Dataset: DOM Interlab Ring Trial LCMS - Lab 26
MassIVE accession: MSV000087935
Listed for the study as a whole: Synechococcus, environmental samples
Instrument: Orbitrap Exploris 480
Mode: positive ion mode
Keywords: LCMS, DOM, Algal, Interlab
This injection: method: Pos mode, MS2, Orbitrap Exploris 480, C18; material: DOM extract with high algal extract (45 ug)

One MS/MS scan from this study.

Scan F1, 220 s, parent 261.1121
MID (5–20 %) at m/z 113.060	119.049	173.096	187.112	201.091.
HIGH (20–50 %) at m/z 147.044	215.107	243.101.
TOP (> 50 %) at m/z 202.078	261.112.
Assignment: The ion is C15H17O4+. (p = 0.99).
Peaks: 113.060 C6H9O2+ (loss of C9H8O2); 119.049 C8H7O+ (loss of C7H10O3); 147.044 C9H7O2+ (loss of C6H10O2); 173.096 C12H13O+ (loss of C3H4O3); 187.112 C13H15O+ (loss of C2H2O3); 201.091 C13H13O2+ (loss of C2H4O2); 215.107 C14H15O2+ (loss of CH2O2); 243.101 C15H15O3+ (loss of H2O); 261.112 C15H17O4+ (precursor)
